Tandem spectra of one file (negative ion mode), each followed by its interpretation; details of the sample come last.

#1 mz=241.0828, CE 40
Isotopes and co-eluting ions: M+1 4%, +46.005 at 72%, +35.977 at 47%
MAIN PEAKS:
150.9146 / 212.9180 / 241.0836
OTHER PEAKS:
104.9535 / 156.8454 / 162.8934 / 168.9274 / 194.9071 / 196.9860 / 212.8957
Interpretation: Likely inorganic or metal-containing ion. Observed at 3.8 min.

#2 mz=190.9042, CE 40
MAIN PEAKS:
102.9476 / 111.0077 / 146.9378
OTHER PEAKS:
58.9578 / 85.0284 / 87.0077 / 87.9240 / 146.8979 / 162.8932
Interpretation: Likely inorganic or metal-containing ion. The spectrum may be mixed. Observed at 3.9 min.

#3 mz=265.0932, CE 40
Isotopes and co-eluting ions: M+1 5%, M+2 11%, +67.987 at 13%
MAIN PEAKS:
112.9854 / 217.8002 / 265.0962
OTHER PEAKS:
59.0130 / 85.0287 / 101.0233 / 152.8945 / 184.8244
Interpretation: Neutral losses: C6H12O6 to 85.0287. Observed at 3.9 min.

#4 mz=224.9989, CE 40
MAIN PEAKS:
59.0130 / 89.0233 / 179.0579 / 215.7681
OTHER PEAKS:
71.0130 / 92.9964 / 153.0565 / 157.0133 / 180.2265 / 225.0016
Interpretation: Unknown. The spectrum may be mixed. Observed at 3.8 min.

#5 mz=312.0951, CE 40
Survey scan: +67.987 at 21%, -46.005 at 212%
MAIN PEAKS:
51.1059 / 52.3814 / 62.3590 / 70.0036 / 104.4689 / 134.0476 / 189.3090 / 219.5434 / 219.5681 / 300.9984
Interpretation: Best ion formula, uncertain: C11H14N5O6-. Some main peaks are unassigned, so the spectrum may be mixed. Observed at 3.8 min.

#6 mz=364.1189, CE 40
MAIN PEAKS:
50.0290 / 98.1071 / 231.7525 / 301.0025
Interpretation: Best ion formula, uncertain: C21H18NO5-. Some main peaks are unassigned, so the spectrum may be mixed. Observed at 3.8 min.

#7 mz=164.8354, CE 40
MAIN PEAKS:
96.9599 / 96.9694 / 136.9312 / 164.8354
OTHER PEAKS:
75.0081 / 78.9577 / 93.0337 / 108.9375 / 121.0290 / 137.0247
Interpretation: Likely inorganic or metal-containing ion. The spectrum may be mixed. Observed at 3.8 min.

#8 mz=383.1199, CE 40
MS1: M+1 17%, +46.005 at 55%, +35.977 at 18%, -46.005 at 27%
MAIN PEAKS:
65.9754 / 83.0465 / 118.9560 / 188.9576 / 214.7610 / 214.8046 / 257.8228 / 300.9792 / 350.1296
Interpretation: Best ion formula, uncertain: C14H23O12-. This ion alone may not settle the call. Some main peaks are unassigned, so the spectrum may be mixed. Observed at 3.9 min.

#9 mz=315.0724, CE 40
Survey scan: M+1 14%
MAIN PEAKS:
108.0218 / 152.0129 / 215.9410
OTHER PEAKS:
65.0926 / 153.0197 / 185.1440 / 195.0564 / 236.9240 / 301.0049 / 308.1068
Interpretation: Best ion formula, uncertain: C13H15O9-. A better scan would help confirm this. Some main peaks are unassigned, so the spectrum may be mixed. Observed at 3.8 min.

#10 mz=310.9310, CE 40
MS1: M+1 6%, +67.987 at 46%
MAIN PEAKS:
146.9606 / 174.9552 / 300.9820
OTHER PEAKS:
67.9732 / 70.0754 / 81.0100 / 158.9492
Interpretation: Likely inorganic or metal-containing ion. Observed at 3.8 min.

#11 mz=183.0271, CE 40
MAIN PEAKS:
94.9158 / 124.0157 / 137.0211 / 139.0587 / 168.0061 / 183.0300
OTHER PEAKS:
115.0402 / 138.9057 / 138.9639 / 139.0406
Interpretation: Best ion formula, uncertain: C8H7O5-. The spectrum may be mixed. Observed at 3.7 min.

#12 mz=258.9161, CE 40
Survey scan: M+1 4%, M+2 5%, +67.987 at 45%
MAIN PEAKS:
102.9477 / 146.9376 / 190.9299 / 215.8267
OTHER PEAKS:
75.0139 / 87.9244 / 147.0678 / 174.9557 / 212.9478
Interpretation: Likely inorganic or metal-containing ion. Observed at 3.8 min.

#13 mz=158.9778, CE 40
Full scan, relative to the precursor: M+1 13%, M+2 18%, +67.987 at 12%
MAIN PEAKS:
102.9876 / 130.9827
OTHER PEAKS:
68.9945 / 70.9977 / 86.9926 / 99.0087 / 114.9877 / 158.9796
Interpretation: Likely magnesium adduct ion: MgC3H3O6-. Observed at 3.8 min.

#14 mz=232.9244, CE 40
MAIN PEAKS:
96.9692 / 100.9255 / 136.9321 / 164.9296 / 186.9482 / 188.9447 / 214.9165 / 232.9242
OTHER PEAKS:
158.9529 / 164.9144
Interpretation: Likely inorganic or metal-containing ion. The spectrum may be mixed. Observed at 3.8 min.

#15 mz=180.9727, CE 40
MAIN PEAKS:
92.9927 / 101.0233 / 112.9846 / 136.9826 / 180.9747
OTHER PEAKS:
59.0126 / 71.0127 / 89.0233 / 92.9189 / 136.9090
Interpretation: Likely inorganic or metal-containing ion. The spectrum may be mixed. Observed at 3.7 min.

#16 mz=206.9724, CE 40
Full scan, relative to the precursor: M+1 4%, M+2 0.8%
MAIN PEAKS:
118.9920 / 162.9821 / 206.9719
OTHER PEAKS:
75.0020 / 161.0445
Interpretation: Neutral losses: CO2 to 162.9821. Observed at 3.7 min.

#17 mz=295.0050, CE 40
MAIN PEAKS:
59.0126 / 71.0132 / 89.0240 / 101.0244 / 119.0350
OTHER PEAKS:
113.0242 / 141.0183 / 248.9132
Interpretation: No confident match or formula. The spectrum may be mixed. Observed at 3.7 min.

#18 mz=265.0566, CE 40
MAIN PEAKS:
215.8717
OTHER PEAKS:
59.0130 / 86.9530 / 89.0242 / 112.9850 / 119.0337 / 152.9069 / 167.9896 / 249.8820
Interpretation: Unassigned. The spectrum may be mixed. Observed at 3.8 min.

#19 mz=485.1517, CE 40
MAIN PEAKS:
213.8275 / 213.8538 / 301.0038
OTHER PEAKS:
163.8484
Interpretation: Best ion formula, uncertain: C18H29O15-. Some main peaks are unassigned, so the spectrum may be mixed. Observed at 3.7 min.

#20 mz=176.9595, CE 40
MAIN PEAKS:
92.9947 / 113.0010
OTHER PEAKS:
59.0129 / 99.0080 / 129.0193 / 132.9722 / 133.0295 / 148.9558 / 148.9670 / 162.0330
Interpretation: Unassigned. The spectrum may be mixed. Observed at 3.7 min.

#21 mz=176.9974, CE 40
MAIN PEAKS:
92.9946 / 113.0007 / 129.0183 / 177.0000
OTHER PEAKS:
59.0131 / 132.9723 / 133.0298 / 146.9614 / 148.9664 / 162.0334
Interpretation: Not annotated. The spectrum may be mixed. Observed at 3.9 min.

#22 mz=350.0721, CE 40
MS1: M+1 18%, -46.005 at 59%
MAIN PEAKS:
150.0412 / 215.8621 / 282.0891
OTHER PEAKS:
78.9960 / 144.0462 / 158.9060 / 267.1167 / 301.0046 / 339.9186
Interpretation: Ion formula C11H13N5NaO7-; adduct and structure open. This ion alone may not settle the call. Some main peaks are unassigned, so the spectrum may be mixed. Observed at 3.7 min.

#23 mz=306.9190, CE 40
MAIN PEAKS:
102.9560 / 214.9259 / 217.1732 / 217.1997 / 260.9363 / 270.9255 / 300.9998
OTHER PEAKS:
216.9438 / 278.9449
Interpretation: Likely inorganic or metal-containing ion. The spectrum may be mixed. Observed at 3.9 min.

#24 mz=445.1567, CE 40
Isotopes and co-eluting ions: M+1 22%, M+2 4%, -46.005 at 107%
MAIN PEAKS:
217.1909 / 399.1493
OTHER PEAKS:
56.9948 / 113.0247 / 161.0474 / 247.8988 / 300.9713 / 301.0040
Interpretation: Best ion formula, uncertain: C16H29O14-. A better scan would help confirm this. Some main peaks are unassigned, so the spectrum may be mixed. Observed at 3.9 min.

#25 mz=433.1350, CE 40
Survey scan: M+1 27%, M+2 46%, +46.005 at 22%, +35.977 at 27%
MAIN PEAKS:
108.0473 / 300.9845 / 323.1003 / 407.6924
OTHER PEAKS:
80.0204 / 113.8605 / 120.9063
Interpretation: Best ion formula, uncertain: C18H25O12-. A better scan would help confirm this. Some main peaks are unassigned, so the spectrum may be mixed. Observed at 3.8 min.

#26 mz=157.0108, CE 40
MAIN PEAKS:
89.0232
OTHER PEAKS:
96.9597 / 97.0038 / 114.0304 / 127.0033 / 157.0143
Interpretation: Unknown. The spectrum may be mixed. Observed at 3.9 min.

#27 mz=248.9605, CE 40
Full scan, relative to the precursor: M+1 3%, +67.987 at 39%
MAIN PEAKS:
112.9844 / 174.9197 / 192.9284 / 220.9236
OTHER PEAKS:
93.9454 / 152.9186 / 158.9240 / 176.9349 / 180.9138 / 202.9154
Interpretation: Likely inorganic or metal-containing ion. Observed at 3.7 min.

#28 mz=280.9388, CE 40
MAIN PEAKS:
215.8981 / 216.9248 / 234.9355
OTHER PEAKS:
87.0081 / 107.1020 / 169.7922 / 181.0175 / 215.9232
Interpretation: Likely inorganic or metal-containing ion. A better scan would help confirm this. The spectrum may be mixed. Observed at 3.7 min.

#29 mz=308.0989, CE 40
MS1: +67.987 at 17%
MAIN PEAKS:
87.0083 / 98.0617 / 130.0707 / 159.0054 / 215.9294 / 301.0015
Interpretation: Tentatively N-acetylneuraminate, CC(=O)NC1C(O)CC(O)(C(=O)O)OC1C(O)C(O)CO (C11H19NO9, [M-H]-). Observed at 3.8 min.

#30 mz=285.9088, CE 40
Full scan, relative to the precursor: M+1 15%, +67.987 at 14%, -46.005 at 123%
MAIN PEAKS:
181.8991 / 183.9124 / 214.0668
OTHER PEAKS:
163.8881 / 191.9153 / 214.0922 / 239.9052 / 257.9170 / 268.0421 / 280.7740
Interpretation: Likely inorganic or metal-containing ion. A better scan would help confirm this. Observed at 3.8 min.

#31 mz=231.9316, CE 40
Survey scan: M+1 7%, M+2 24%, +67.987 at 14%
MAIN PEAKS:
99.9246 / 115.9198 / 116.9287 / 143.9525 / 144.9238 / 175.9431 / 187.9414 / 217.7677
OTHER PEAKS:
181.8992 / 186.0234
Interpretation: Likely inorganic or metal-containing ion. Observed at 3.8 min.

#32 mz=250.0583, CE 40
MAIN PEAKS:
134.0462 [C5H4N5-] / 250.0613
OTHER PEAKS:
68.0406 / 175.9199 / 193.9294
Interpretation: Best ion formula, uncertain: C9H8N5O4-. A better scan would help confirm this. Observed at 3.7 min.
Possible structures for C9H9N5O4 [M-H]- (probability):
- 22% 2-(9H-purin-6-ylamino)butanedioic acid, O=C(O)CC(Nc1ncnc2[nH]cnc12)C(=O)O
- 7% 2-(6-aminopurin-9-yl)butanedioic acid, Nc1ncnc2c1ncn2C(CC(=O)O)C(=O)O
- 71% not listed

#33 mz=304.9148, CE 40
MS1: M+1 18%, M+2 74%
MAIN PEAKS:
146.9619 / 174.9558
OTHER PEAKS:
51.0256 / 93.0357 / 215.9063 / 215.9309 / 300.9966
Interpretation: Likely inorganic or metal-containing ion. A better scan would help confirm this. Observed at 3.8 min.

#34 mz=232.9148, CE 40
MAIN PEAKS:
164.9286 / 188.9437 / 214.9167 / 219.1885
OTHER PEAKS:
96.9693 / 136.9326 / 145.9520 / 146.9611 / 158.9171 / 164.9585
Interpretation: Likely inorganic or metal-containing ion. The spectrum may be mixed. Observed at 3.7 min.

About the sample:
Source: Triticum aestivum
Acquired on: Thermo Q Exactive HF-X Orbitrap
Preparation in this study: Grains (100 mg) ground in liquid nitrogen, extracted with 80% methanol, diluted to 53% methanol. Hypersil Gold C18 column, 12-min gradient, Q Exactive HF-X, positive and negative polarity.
Sample metadata: method: negative polarity, C18; extract: 80% methanol; material: grain; strain: Zhengmai 7698; cultivar: ZM7698
Title: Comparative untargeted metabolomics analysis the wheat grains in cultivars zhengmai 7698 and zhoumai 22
